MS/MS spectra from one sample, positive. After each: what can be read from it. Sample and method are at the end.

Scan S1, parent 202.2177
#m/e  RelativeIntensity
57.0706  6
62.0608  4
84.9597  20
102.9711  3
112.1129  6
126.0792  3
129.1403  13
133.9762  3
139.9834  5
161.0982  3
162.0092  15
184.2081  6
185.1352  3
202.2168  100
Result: Ion formula probably C12H28NO+. Retention 3.7 min.

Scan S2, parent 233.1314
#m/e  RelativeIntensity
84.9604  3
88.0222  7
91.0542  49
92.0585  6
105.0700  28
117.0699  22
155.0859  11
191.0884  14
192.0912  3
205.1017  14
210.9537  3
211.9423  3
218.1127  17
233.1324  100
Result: Candidate ion formulas, none certain: C10H21N2O2S+, score 0.33; C18H17+, score 0.21. Small ions: 155.0859 C12H11+, 117.0699 C9H9+, 105.0700 C8H9+, 91.0542 C7H7+. Retention 3.8 min.

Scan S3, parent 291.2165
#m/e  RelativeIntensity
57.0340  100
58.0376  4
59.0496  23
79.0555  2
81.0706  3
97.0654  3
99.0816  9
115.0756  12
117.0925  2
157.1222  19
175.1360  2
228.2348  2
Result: Tentatively C=CCOCC(C)OCC(C)OCC(C)OCC(C)O or a related isomer (C15H30O5, [M+H]+). Retention 3.8 min.
Peak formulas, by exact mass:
  57.0340 C3H5O+
  59.0496 C3H7O+
  99.0816 C6H11O+
  115.0756 C6H11O2+
  157.1222 C9H17O2+
Candidates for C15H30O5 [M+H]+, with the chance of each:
  C=CCOCC(C)OCC(C)OCC(C)OCC(C)O: 40%
  2-[2-[2-(2-prop-2-enoxypropoxy)propoxy]propoxy]propan-1-ol, C=CCOC(C)COC(C)COC(C)COC(C)CO: 18%
  other: 42%

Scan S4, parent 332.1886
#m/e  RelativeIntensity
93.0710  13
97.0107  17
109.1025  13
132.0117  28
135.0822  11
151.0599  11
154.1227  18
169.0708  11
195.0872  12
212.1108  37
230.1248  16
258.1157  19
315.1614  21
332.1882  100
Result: C16H30NO4S+; most likely C16H29NO4S as [M+H]+. No structure assigned. Retention 4.0 min.
Peak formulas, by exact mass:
  93.0710 C7H9+
  97.0107 C5H5S+
  109.1025 C8H13+
  132.0117 C4H6NO2S+
  154.1227 C9H16NO+
  212.1108 C11H18NOS+
  258.1157 C12H20NO3S+ (C4H10O lost)
  315.1614 C16H27O4S+ (NH3 lost)
  332.1882 C16H30NO4S+ (precursor)
Candidates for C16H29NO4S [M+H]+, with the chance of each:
  CCCCOC(=O)CCCCCCCC1NC(C(=O)O)CS1 (in silico): 15%
  other: 85%

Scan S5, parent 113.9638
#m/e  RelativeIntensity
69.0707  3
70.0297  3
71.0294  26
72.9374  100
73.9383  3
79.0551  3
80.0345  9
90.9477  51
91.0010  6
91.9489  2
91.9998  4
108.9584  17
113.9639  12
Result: Probably not a sample metabolite as such: iron adduct ion, FeC2H4NO+. Retention 3.8 min.

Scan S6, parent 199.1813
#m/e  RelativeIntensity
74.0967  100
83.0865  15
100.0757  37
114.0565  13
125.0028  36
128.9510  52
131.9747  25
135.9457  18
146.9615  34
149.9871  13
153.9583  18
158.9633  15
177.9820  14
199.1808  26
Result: Ion formula probably C11H23N2O+. A better scan would help confirm this. Some main peaks are unassigned, so the spectrum may be mixed. Retention 4.0 min.

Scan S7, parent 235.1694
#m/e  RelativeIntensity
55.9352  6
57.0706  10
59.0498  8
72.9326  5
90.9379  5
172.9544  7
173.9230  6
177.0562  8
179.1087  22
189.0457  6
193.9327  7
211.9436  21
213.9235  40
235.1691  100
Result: C15H23O2+; most likely C15H22O2 as [M+H]+. No structure assigned. Retention 3.6 min.

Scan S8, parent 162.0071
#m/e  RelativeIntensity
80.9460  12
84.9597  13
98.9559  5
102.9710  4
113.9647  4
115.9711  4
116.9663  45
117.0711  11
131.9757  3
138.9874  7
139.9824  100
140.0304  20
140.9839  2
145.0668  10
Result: Reads as inorganic or metal-containing ion. Retention 3.5 min.

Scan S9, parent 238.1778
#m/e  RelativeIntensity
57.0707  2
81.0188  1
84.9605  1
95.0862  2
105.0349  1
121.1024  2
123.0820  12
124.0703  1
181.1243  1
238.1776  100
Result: Ion formula C12H25NNaO2+; adduct and structure open. This ion alone may not settle the call. Retention 3.5 min.

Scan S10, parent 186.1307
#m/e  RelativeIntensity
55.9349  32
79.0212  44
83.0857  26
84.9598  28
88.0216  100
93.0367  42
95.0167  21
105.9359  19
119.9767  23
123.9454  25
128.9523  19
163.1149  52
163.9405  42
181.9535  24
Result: Ion formula probably C10H20NS+. Some main peaks are unassigned, so the spectrum may be mixed. Retention 3.6 min.

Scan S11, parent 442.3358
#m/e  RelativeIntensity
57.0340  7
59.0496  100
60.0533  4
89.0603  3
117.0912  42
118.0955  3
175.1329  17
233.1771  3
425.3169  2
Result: Likely PPG (7), CC(O)COC(C)COC(C)COC(C)COC(C)COC(C)COC(C)CO (C21H44O8, [M+NH4]+). Class: Organooxygen compounds. Retention 3.6 min.
Peak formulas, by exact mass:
  57.0340 C3H5O+
  59.0496 C3H7O+
  117.0912 C6H13O2+
  175.1329 C9H19O3+
Candidates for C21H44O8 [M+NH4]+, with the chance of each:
  PPG (7), CC(O)COC(C)COC(C)COC(C)COC(C)COC(C)COC(C)CO: 86%
  CC(O)COCC(C)OCC(C)OCC(C)OCC(C)OCC(C)OCC(C)O: 3%
  other: 11%

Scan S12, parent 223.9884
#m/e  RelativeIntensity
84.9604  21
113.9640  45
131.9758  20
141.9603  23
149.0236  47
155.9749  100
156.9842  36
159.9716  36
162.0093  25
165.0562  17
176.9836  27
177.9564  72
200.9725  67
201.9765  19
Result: Reads as inorganic or metal-containing ion. Retention 4.0 min.

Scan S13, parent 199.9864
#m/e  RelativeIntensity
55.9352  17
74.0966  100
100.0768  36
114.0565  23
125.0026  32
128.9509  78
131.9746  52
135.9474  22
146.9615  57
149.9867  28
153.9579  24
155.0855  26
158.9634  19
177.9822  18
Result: Reads as inorganic or metal-containing ion. Retention 3.7 min.

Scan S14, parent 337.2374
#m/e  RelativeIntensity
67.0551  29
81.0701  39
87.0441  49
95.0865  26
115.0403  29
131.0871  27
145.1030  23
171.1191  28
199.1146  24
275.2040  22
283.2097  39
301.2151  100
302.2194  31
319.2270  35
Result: Ion formula C20H33O4+; adduct and structure open. This ion alone may not settle the call. Retention 3.9 min.

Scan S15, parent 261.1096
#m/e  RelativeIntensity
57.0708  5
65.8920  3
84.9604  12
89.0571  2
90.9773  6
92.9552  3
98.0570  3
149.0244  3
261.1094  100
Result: Ion formula probably C13H18NaO4+. This ion alone may not settle the call. Retention 3.8 min.

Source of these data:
Organism or sample type: Mus musculus
Mass spectrometer: Q-Exactive
Preparation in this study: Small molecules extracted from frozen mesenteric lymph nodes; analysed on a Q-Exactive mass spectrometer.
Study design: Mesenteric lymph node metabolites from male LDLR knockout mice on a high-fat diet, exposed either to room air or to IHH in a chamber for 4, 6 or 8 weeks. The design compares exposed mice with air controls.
Sample: latitude and longitude as deposited: 32.84 N, 117.26 W; treatment: room air control; time: 6 weeks; genotype: LDLR knockout; medium: high-fat diet; material: mesenteric lymph node
Study: Mouse Mesenteric Lymph Node Metabolites
Keywords: Mouse, Lymph Node
